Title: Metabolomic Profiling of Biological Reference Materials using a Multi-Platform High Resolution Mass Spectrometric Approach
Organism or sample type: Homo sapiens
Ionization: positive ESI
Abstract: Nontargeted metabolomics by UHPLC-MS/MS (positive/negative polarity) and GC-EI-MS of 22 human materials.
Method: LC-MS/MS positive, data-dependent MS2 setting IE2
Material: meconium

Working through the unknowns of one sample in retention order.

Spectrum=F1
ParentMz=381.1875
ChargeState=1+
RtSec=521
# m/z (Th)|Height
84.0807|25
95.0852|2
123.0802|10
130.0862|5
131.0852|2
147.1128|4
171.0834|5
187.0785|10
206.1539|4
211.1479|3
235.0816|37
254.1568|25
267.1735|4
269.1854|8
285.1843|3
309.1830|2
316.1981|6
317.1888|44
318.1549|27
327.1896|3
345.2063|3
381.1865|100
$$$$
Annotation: Fragments with one fitting formula: 147.1128 C6H15N2O2+, 131.0852 C10H11+, 130.0862 C6H12NO2+, 123.0802 C8H11O+, 95.0852 C7H11+, 84.0807 C5H10N+. Possible markers: 84.0807 (lysine or pipecolate immonium). Formula: undetermined. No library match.

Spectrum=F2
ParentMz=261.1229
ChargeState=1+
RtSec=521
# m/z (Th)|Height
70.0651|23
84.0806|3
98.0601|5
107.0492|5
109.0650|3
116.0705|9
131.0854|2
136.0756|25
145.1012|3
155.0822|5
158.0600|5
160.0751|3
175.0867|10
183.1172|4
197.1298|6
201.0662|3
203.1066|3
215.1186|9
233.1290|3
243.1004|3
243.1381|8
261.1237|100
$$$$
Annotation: Likely cyclo(tyrosyl-prolyl), O=C1NC(Cc2ccc(O)cc2)C(=O)N2CCCC12 or a close isomer (C14H16N2O3, [M+H]+). (p = 0.78).
Fragment ions: 70.0651 = C4H8N+; 84.0806 = C5H10N+; 98.0601 = C5H8NO+; 107.0492 = C7H7O+; 109.0650 = C7H9O+; 116.0705 = C5H10NO2+; 131.0854 = C10H11+; 136.0756 = C8H10NO+; 145.1012 = C11H13+; 155.0822 = C7H11N2O2+; 158.0600 = C10H8NO+; 160.0751 = C10H10NO+; 175.0867 = C10H11N2O+; 201.0662 = C11H9N2O2+; 203.1066 = C13H15O2+; 233.1290 = C13H17N2O2+; 261.1237 = C14H17N2O3+ (precursor)
Possible structures (probability): cyclo(tyrosyl-prolyl), O=C1NC(Cc2ccc(O)cc2)C(=O)N2CCCC12 as [M+H]+, p=0.78; tyrosyl-proline, NC(Cc1ccc(O)cc1)C(=O)N1CCCC1C(=O)O as [M+H-H2O]+, p=0.08; O=C1NC2CCCN(C2=O)C1Cc1ccc(O)cc1 as [M+H]+, p=0.05; none of these, p=0.09

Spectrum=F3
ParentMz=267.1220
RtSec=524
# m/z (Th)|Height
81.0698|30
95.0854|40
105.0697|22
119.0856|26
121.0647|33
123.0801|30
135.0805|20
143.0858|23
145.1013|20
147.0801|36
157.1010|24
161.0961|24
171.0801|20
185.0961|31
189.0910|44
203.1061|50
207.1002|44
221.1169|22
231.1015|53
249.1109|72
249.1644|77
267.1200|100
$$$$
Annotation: Ion formula C14H19O5+; adduct and structure open. (p = 0.99).
Fragment ions: 81.0698 = C6H9+; 95.0854 = C7H11+; 105.0697 = C8H9+; 119.0856 = C9H11+; 121.0647 = C8H9O+; 123.0801 = C8H11O+; 135.0805 = C9H11O+; 143.0858 = C11H11+; 145.1013 = C11H13+; 147.0801 = C10H11O+; 157.1010 = C12H13+; 161.0961 = C11H13O+; 171.0801 = C12H11O+; 185.0961 = C13H13O+; 189.0910 = C12H13O2+; 203.1061 = C13H15O2+; 221.1169 = C13H17O3+; 231.1015 = C14H15O3+; 249.1109 = C14H17O4+; 267.1200 = C14H19O5+ (precursor)

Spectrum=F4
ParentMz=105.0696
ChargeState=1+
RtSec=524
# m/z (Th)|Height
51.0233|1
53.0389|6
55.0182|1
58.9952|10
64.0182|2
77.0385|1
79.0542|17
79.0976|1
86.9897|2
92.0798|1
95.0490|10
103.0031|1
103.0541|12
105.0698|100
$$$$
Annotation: Ion formula C8H9+; adduct and structure open.

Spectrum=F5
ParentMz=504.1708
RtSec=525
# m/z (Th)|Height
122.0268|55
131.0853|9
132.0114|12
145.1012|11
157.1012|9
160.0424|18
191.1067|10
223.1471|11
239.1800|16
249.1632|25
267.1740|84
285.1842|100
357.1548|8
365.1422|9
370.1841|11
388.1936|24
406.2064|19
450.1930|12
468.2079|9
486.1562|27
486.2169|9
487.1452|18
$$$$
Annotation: Mass differences fit NH3 to 487.1452. Fragments with one fitting formula: 157.1012 C12H13+, 145.1012 C11H13+, 131.0853 C10H11+. Candidate ion formulas, none certain: C25H31ClN3O4S+ (score 0.14, explains 84%). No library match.

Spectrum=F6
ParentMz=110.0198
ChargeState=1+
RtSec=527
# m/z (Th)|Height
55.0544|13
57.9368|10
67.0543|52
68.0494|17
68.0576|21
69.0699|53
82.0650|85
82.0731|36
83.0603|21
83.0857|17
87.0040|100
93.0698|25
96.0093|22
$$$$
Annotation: Probably not a sample metabolite as such: magnesium adduct ion, MgC2H4N3O+. This scan alone may not settle the call. (p = 0.90)

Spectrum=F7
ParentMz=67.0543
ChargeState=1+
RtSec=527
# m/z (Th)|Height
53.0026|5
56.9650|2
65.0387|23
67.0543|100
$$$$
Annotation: Ion formula C5H7+; adduct and structure open. Possibly formed in the source.

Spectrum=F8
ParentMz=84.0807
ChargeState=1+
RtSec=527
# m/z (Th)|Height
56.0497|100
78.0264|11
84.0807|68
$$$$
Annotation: Likely formula C5H9N ([M+H]+, ion C5H10N+). This scan alone may not settle the call. (p = 0.84).
Fragment ions: 56.0497 = C3H6N+; 84.0807 = C5H10N+ (precursor)
Possible structures for C5H9N [M+H]+ (probability): 1-methyl-1-azaspiro[2.2]pentane, CN1CC12CC2, p=0.06; 2-Methylbutyronitrile, CCC(C)C#N, p=0.05; N-ethylcyclopropen-1-amine, CCNC1=CC1, p=0.03; none of these, p=0.86

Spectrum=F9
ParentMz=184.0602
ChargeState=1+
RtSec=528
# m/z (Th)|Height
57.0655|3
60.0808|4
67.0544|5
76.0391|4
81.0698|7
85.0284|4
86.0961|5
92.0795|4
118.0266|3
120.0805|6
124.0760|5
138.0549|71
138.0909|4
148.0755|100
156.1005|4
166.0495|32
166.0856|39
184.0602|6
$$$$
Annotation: Tentative composition C8H10NO4+.

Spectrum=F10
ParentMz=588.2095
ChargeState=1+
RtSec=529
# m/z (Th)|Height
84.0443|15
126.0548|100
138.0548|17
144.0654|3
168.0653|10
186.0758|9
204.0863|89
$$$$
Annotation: Fragments with one fitting formula: 168.0653 C8H10NO3+, 138.0548 C7H8NO2+, 126.0548 C6H8NO2+, 84.0443 C4H6NO+. Possible markers: 84.0443 (glutamate or glutamine fragment). Candidate ion formulas, none certain: C26H38NO12S+ (score 0.19, explains 100%); C20H39NNaO17+ (score 0.19, explains 100%). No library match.

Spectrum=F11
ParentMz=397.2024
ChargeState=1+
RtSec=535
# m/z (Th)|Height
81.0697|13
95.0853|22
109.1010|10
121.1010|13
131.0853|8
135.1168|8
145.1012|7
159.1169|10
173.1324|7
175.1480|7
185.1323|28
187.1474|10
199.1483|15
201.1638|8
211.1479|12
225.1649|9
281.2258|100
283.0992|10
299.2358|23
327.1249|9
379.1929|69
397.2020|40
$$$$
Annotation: Likely formula C21H32O5S ([M+H]+, ion C21H33O5S+). (p = 0.79).
Fragment ions: 81.0697 = C6H9+; 95.0853 = C7H11+; 109.1010 = C8H13+; 121.1010 = C9H13+; 131.0853 = C10H11+; 135.1168 = C10H15+; 145.1012 = C11H13+; 159.1169 = C12H15+; 173.1324 = C13H17+; 175.1480 = C13H19+; 185.1323 = C14H17+; 187.1474 = C14H19+; 199.1483 = C15H19+; 201.1638 = C15H21+; 211.1479 = C16H19+; 283.0992 = C14H19O4S+; 299.2358 = C21H31O+; 327.1249 = C16H23O5S+; 379.1929 = C21H31O4S+; 397.2020 = C21H33O5S+ (precursor)
Possible structures for C21H32O5S [M+H]+ (probability): CC(=O)C1=CCC2C3CCC4CC(OS(=O)(=O)O)CCC4(C)C3CCC12C (in silico), p=0.09; CC(=O)C1CCC2C3CC=C4CCCC(OS(=O)(=O)O)C4(C)C3CCC12C, p=0.03; none of these, p=0.88

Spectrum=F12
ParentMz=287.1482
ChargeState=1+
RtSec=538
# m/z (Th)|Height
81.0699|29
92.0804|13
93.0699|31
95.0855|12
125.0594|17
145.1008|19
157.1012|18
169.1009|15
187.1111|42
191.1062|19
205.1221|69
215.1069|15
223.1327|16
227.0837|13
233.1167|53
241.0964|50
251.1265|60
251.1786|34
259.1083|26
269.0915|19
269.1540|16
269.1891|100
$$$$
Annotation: Tentative composition C14H23O6+. (p = 0.59).
Fragment ions: 81.0699 = C6H9+; 93.0699 = C7H9+; 95.0855 = C7H11+; 125.0594 = C7H9O2+; 145.1008 = C11H13+; 157.1012 = C12H13+; 169.1009 = C13H13+; 187.1111 = C13H15O+; 191.1062 = C12H15O2+; 205.1221 = C13H17O2+; 215.1069 = C14H15O2+; 223.1327 = C13H19O3+; 233.1167 = C14H17O3+; 251.1265 = C14H19O4+

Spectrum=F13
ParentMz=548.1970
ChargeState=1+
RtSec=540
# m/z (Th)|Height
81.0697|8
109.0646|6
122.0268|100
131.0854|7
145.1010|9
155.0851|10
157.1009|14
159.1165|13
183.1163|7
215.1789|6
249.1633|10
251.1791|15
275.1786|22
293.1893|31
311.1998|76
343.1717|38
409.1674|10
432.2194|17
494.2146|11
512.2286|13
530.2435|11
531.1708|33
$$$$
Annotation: Mass differences fit NH3 to 531.1708. Fragments with one fitting formula: 159.1165 C12H15+, 157.1009 C12H13+, 155.0851 C12H11+, 145.1010 C11H13+, 131.0854 C10H11+, 109.0646 C7H9O+, 81.0697 C6H9+. Candidate ion formulas, none certain: C27H35ClN3O5S+ (score 0.11, explains 88%). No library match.

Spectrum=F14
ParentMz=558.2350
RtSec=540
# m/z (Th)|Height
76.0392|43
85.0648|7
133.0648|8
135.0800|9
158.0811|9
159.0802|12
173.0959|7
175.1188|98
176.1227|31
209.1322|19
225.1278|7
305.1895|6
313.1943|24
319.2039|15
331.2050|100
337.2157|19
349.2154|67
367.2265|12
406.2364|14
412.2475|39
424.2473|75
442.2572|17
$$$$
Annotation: Fragments with one fitting formula: 158.0811 C7H12NO3+, 135.0800 C9H11O+, 85.0648 C5H9O+, 76.0392 C2H6NO2+. Formula: undetermined. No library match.

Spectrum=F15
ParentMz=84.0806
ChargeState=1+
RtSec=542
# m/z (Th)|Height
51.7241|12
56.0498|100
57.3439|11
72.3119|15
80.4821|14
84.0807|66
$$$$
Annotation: Ion formula C5H10N+; adduct and structure open. This scan alone may not settle the call. (p = 0.98).
Fragment ions: 56.0498 = C3H6N+; 84.0807 = C5H10N+ (precursor)
Possible structures for C5H9N [M+H]+ (probability): Pentanenitrile, CCCCC#N, p=0.11; 2-Methylbutyronitrile, CCC(C)C#N, p=0.04; none of these, p=0.85
